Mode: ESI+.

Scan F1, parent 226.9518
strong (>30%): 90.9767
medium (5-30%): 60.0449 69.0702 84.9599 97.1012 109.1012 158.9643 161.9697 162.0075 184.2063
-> Probably not a sample metabolite as such: salt cluster ion, C3HO4F3Na3+. This scan alone may not settle the call. Observed at 4.7 min.

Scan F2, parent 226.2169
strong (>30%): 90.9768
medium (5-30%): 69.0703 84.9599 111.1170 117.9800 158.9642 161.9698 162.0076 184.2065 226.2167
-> Ion formula C14H28NO+; adduct and structure open. This scan alone may not settle the call. Much of the strong signal is not assigned to this ion. Observed at 4.7 min.

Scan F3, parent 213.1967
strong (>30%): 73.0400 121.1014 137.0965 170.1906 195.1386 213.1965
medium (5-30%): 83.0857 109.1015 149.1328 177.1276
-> Losses from the precursor: HNCO to 170.1906. Fragment formulas: 170.1906 C11H24N+, 149.1328 C11H17+, 121.1014 C9H13+, 73.0400 C2H5N2O+. Ion C12H25N2O+, likely [M+H]+ of C12H24N2O; structure open. Observed at 4.7 min.

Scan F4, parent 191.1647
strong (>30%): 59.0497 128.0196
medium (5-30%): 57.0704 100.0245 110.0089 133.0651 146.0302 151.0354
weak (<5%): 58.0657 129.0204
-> Assigned ions: 59.0497 C3H7O+, 57.0704 C4H9+. Ion C10H23O3+, likely [M+H]+ of C10H22O3; structure open. Much of the strong signal is not assigned to this ion. Observed at 4.7 min.

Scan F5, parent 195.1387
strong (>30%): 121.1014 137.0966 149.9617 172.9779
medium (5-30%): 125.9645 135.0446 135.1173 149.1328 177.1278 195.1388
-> Losses from the precursor: H2O to 177.1278, CH2O2 to 149.1328, C2H4O2 to 135.1173. Fragments: 177.1278 C12H17O+, 137.0966 C9H13O+, 121.1014 C9H13+. Ion C12H19O2+, likely [M+H]+ of C12H18O2; structure open. Observed at 4.7 min.

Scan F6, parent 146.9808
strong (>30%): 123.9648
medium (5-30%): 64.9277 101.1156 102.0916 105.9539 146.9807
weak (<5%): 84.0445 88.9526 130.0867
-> Likely inorganic or metal-containing ion. Observed at 4.7 min.

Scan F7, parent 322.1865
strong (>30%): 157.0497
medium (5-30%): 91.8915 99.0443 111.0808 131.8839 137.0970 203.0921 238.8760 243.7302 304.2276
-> Ion C14H28NO7+, likely [M+NH4]+ of C14H24O7; structure open. This scan alone may not settle the call. Observed at 4.7 min.

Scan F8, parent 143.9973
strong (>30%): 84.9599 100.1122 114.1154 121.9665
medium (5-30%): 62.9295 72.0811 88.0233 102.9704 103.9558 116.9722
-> No confident match or formula. Observed at 4.7 min.

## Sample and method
Sample origin: Rattus norvegicus
Mass spectrometer: Q Exactive
Sample: sex: female; time: baseline
Data set: Nicotine Feeding Response Metabolomics
Accession: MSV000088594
